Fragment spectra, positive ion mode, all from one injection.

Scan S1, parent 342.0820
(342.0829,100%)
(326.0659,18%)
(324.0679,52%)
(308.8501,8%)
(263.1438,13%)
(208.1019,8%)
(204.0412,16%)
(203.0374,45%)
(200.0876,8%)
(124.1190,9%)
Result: Likely alpha-Hydroxymidazolam, OCc1ncc2n1-c1ccc(Cl)cc1C(c1ccccc1F)=NC2 (C18H13ClFN3O, [M+H]+). Likely class: Benzodiazepines. Retention 3.0 min.
Fragment ions: 342.0829 C18H14ClFN3O+ precursor; 324.0679 C18H12ClFN3+ loss of H2O; 200.0876 C13H11FN+
Ranked candidates for C18H13ClFN3O [M+H]+: 79% alpha-Hydroxymidazolam, OCc1ncc2n1-c1ccc(Cl)cc1C(c1ccccc1F)=NC2; 21% not listed

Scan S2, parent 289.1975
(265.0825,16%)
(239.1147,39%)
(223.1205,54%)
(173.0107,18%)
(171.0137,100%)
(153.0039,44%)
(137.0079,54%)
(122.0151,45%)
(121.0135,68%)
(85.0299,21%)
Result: By mass alone: 85.0299 C4H5O2+. Retention 3.2 min.

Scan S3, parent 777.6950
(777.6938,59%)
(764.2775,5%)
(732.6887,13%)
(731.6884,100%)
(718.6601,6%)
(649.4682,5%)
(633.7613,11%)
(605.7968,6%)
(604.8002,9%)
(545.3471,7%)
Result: The ion is C47H94NaO6+. This scan alone may not settle the call. Retention 3.4 min.
Fragment ions: 777.6938 C47H94NaO6+ precursor; 731.6884 C46H92NaO4+ loss of CH2O2

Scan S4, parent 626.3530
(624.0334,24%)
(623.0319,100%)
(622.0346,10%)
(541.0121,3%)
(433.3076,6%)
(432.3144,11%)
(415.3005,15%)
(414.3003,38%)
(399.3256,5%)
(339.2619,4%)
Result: C32H52NO11+; most likely C32H51NO11 as [M+H]+. No structure assigned. Much of the strong signal is not assigned to this ion. Retention 3.4 min.

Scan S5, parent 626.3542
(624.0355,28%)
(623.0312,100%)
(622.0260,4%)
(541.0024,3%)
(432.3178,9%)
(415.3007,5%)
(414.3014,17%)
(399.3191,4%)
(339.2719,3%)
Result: C32H52NO11+; most likely C32H51NO11 as [M+H]+. No structure assigned. Much of the strong signal is not assigned to this ion. Retention 3.5 min.

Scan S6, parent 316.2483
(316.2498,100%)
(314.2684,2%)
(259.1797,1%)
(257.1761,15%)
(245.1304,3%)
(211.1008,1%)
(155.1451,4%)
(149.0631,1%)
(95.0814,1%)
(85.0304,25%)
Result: The ion is C17H34NO4+. This scan alone may not settle the call. Retention 3.5 min.

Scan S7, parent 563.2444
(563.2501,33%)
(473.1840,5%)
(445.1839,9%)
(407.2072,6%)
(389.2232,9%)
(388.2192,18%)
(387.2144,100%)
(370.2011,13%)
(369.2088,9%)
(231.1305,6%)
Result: Best ion formula, uncertain: C27H40NaO11+. This scan alone may not settle the call. Retention 3.5 min.
Fragment ions: 563.2501 C27H40NaO11+ precursor; 387.2144 C21H32NaO5+

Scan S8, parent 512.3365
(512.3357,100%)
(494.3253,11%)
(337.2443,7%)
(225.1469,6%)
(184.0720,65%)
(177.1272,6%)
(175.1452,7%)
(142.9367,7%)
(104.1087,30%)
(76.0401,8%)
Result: Best ion formula, uncertain: C24H51NO8P+. Likely class: Glycerophospholipids. Retention 3.6 min.
Fragment ions: 512.3357 C24H51NO8P+ precursor; 494.3253 C24H49NO7P+ loss of H2O; 225.1469 C13H21O3+; 184.0720 C5H15NO4P+; 177.1272 C12H17O+; 104.1087 C5H14NO+; 76.0401 C2H6NO2+

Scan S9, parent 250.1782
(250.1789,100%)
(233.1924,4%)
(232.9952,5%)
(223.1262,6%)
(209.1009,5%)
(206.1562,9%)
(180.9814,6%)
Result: Best ion formula, uncertain: C15H24NO2+. This scan alone may not settle the call. Retention 3.6 min.

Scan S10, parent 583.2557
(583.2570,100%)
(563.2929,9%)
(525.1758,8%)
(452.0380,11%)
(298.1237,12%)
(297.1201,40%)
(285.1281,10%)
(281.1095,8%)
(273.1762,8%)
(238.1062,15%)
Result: Best ion formula, uncertain: C33H35N4O6+. This scan alone may not settle the call. Retention 3.6 min.
Fragment ions: 583.2570 C33H35N4O6+ precursor; 525.1758 C29H25N4O6+ loss of C4H10; 285.1281 C21H17O+; 281.1095 C20H13N2+

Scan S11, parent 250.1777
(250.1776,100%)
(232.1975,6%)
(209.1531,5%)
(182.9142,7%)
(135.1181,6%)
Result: Best ion formula, uncertain: C15H24NO2+. This scan alone may not settle the call. Retention 3.6 min.

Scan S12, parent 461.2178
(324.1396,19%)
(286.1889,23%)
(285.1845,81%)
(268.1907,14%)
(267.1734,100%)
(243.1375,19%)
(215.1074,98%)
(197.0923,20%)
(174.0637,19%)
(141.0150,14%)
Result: Best ion formula, uncertain: C25H33O8+. This scan alone may not settle the call. Retention 3.6 min.
Fragment ions: 285.1845 C19H25O2+; 267.1734 C19H23O+; 243.1375 C16H19O2+; 215.1074 C14H15O2+

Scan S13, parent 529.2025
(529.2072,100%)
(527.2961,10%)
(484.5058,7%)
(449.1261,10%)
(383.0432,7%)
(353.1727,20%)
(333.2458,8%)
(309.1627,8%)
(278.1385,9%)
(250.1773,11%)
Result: Best ion formula, uncertain: C26H34NaO10+. This scan alone may not settle the call. Retention 3.6 min.

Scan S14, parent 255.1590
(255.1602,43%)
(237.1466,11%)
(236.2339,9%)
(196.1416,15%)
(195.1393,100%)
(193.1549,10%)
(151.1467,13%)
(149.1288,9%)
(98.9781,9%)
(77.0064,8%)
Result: Best ion formula, uncertain: C12H24NaO4+. This scan alone may not settle the call. Retention 3.7 min.
Fragment ions: 237.1466 C12H22NaO3+ loss of H2O; 195.1393 C12H19O2+ loss of H5NaO2; 193.1549 C11H22NaO+ loss of CH2O3

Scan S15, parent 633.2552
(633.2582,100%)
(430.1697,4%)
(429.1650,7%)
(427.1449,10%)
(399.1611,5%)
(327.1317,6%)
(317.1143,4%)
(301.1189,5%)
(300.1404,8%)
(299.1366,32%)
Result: Best ion formula, uncertain: C33H37N4O9+. This spectrum alone may not be enough to confirm it. Retention 3.7 min.

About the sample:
Species: Homo sapiens
Mass spectrometer: maXis
Preparation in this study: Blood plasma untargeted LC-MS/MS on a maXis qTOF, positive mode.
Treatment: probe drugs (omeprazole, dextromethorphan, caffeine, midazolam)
Clinical group: before antibiotics
Time: 060 min after dosing
Method: LC-MS/MS positive mode maXis
Material: blood plasma
Dataset: INN - Drug Metabolism Blood
Keywords: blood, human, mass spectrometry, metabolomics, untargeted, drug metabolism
